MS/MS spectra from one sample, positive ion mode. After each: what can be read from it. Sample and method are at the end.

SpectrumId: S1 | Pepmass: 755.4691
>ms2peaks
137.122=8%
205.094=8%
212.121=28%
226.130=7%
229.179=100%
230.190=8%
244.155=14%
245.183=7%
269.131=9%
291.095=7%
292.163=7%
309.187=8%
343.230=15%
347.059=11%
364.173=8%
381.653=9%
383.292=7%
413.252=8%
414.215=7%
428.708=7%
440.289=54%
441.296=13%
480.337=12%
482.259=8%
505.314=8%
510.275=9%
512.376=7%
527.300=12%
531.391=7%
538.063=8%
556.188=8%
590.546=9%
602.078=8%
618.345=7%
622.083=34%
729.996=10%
Tentatively the lipid PI 28:0 (C37H71O13P, [M+H]+). (p = 0.58). Retention 3.2 min.
Assigned peaks: 229.179 C13H25O3+ | 413.252 C22H37O7+ | 441.296 C21H46O7P+ | 505.314 C22H50O10P+ | 527.300 C24H48O10P+ | 531.391 C29H55O8+

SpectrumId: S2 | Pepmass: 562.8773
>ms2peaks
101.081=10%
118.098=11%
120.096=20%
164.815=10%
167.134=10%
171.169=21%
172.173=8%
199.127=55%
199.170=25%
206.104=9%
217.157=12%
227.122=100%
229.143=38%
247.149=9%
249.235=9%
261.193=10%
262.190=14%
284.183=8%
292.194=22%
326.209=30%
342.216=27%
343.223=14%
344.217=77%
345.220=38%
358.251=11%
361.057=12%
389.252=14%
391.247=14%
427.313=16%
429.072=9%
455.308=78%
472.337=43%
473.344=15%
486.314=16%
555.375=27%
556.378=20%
Small ions: 118.098 C4H12N3O+, 101.081 C3H9N4+. No formula scored well. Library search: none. Retention 3.8 min.

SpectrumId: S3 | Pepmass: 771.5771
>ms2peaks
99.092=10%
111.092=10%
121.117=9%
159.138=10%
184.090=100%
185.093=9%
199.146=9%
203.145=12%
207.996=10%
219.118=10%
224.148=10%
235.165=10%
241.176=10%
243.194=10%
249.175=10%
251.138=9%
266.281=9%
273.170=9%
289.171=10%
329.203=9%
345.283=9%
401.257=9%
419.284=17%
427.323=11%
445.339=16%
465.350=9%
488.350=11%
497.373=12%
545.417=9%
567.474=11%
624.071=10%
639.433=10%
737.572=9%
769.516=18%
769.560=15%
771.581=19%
Small ions: 159.138 C9H19O2+, 111.092 C6H11N2+, 99.092 C5H11N2+. No formula scored well. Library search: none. Retention 6.3 min.

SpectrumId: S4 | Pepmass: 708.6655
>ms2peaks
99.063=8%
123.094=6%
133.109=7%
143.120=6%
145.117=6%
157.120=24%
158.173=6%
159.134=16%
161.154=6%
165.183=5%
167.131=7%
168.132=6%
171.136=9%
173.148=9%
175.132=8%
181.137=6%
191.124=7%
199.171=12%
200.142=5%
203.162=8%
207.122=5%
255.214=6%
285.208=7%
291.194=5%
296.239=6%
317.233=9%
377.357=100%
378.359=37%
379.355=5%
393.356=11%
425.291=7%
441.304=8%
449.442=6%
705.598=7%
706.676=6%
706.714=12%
Likely formula C48H82O2 ([M+NH4]+, ion C48H86NO2+). Some main peaks are unassigned, so the spectrum may be mixed. Retention 10.0 min.

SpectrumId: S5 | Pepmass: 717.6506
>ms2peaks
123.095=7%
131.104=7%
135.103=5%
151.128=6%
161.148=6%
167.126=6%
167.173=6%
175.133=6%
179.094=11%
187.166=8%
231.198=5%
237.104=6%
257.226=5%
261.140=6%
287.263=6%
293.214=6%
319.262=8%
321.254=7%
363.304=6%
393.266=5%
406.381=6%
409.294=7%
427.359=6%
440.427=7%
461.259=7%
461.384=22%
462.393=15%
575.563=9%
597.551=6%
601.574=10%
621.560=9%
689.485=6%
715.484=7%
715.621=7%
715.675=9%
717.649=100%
Candidate ion formulas, none certain: C45H85N2O4+ (score 0.18, explains 53%). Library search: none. Retention 10.4 min.

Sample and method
Instrument: maXis
Sample: method: maXis Q-TOF, C18, positive ESI; run type: blank
Data set: 3DAtta texana fungus garden
Keywords: Atta texana, Fungus-growing Atta texana
